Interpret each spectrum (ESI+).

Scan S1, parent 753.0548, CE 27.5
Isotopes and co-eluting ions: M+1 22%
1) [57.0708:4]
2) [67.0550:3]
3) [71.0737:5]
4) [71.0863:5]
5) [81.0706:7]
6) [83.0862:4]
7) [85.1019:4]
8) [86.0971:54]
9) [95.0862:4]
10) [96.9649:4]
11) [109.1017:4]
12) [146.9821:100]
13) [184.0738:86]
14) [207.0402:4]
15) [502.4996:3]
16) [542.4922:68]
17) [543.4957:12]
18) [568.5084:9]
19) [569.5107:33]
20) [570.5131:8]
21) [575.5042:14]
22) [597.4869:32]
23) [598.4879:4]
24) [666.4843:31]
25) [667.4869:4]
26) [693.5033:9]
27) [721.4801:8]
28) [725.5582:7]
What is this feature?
Likely multiply charged ion. Another ion of the same compound would help confirm this. Retention time: 10.0 min.

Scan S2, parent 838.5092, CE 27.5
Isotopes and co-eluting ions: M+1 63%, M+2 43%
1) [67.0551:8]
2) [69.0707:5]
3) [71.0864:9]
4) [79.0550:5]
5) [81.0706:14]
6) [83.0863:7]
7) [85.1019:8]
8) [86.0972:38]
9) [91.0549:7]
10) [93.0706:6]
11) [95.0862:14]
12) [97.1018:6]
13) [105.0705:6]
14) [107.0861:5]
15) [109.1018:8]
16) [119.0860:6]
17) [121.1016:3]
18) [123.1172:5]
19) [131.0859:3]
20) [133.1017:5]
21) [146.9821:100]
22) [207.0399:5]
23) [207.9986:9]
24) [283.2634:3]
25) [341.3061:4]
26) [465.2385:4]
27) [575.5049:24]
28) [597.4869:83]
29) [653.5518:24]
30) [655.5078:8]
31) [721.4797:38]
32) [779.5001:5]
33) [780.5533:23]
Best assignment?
Small ions: 133.1017 C10H13+, 123.1172 C9H15+, 119.0860 C9H11+, 109.1018 C8H13+, 105.0705 C8H9+, 97.1018 C7H13+, 95.0862 C7H11+, 93.0706 C7H9+, 91.0549 C7H7+, 86.0972 C5H12N+. Retention time: 10.1 min.

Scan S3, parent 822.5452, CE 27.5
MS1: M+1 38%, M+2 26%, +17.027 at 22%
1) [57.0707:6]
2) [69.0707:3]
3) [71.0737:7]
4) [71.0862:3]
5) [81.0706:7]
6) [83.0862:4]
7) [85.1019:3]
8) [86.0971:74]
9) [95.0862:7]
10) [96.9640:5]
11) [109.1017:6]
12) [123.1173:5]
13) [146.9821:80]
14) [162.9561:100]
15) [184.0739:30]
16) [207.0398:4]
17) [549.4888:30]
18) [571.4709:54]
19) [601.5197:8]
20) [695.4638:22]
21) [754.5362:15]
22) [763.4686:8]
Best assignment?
Small ions: 109.1017 C8H13+, 95.0862 C7H11+, 86.0971 C5H12N+. Retention time: 10.1 min.

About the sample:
Organism or sample type: Homo sapiens
Acquired on: Thermo Q Exactive Orbitrap
Extract: acetonitrile phase (polar lipids)
Material: adipose tissue
Clinical group: healthy
This injection: chromatography: Reversed phase; Thermo Accucore C18 (150 x 2.1mm,2.6um); extraction phase: ACN; sample source: Gluteal WAT
Dataset: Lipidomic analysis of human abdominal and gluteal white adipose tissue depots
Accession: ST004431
